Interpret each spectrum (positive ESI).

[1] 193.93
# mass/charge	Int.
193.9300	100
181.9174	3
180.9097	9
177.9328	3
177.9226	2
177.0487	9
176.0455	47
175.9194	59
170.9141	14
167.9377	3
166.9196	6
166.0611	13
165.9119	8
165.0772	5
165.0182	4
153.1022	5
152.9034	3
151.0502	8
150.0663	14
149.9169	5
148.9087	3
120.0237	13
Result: Reads as iron adduct ion (FeC3H5NO3Cl+). Eluted at 913 s.

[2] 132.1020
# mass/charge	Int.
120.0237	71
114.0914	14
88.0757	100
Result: No formula scored well. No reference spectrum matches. Eluted at 958 s.

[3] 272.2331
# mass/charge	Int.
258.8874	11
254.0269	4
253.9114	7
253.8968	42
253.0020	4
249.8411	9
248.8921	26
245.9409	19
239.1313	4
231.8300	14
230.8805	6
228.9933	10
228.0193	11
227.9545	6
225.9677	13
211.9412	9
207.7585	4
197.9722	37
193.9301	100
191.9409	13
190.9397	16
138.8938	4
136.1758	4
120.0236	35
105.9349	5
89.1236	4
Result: Reads as inorganic or metal-containing ion. Eluted at 904 s.

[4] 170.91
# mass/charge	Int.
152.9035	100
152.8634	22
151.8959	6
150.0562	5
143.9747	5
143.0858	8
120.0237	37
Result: Reads as inorganic or metal-containing ion. Eluted at 887 s.

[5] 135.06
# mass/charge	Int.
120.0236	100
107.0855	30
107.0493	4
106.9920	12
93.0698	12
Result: No formula scored well. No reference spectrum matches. Eluted at 933 s.

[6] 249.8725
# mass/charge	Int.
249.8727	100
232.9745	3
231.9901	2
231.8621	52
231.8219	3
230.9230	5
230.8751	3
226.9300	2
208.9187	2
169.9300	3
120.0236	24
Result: Reads as inorganic or metal-containing ion. Eluted at 986 s.

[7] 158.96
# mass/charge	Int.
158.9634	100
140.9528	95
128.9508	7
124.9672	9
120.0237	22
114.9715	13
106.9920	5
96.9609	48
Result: Reads as inorganic or metal-containing ion. Eluted at 943 s.

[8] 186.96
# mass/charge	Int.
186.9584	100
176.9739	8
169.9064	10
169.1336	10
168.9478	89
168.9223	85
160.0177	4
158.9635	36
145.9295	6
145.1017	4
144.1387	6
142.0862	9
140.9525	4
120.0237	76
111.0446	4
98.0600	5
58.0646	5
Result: No formula scored well. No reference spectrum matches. Eluted at 996 s.

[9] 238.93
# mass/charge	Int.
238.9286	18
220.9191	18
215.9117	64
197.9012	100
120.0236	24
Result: Reads as inorganic or metal-containing ion. Eluted at 932 s.

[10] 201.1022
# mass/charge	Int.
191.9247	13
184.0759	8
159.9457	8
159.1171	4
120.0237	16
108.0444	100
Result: No formula scored well. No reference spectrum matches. Eluted at 917 s.

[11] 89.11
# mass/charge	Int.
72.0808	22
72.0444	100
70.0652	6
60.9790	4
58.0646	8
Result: No formula scored well. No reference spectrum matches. Eluted at 1003 s.

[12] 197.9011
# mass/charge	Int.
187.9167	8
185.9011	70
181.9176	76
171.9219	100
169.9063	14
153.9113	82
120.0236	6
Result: Reads as inorganic or metal-containing ion. Eluted at 892 s.

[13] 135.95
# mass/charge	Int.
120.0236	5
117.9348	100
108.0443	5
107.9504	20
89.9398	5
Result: Reads as inorganic or metal-containing ion. Eluted at 896 s.

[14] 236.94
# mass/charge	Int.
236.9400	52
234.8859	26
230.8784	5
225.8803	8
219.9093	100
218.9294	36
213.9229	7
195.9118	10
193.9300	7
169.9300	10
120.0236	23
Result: Reads as inorganic or metal-containing ion. Eluted at 935 s.

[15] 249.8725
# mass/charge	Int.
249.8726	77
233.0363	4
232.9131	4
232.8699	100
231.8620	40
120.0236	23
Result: Reads as inorganic or metal-containing ion. Eluted at 930 s.

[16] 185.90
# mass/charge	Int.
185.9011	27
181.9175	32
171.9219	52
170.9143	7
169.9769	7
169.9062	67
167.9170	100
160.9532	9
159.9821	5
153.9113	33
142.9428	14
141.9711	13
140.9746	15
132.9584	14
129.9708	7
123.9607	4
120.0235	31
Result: Reads as inorganic or metal-containing ion. Eluted at 903 s.

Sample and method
Source given for the study: environmental samples
MS platform: LTQ Orbitrap Velos Pro
This injection: health: hydraulic fracturing impacted; treatment: DBNPA biocide; microcosm type: biotic; material: stream water; setting: Laurel stream; time: day 28
Title: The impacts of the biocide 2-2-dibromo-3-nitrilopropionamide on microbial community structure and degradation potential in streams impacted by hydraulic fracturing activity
Tags: DBNPA, small molecule, bromine, stream water, fracking, metabolite
